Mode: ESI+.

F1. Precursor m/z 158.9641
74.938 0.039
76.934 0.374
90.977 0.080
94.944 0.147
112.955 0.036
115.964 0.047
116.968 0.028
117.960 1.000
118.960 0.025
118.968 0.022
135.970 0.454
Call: Reads as inorganic or metal-containing ion. (p = 0.80). Observed at 11.9 min.

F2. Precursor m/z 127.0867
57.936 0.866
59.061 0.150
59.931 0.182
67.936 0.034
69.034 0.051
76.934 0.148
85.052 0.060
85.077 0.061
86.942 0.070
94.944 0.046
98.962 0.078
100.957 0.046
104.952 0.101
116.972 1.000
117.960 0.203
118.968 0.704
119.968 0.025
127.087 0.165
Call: C6H11N2O+; most likely C6H10N2O as [M+H]+. No structure assigned. Much of the strong signal is not assigned to this ion. Observed at 11.9 min.

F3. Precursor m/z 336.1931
114.141 0.045
124.087 0.145 "C6H10N3+"
206.215 0.053
213.113 0.445 "C12H13N4+"
218.869 0.075
236.971 0.056
308.900 0.082
315.771 0.051
336.194 1.000 "precursor"
Call: C18H22N7+; most likely C18H21N7 as [M+H]+. No structure assigned. (p = 0.76). Observed at 11.9 min.

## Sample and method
Source: Rattus norvegicus
Mass spectrometer: Q Exactive
Treatment: prebiotic diet (GOS and polydextrose)
Extract: methanol-water methanol-water (1:1)
Time: time point 2
Material: feces
Strain: Sprague Dawley
Method: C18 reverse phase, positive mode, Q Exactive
Latitude and longitude as deposited: 42.06 N, 87.67 W
Title: ONR Primary - Stool and Plasma
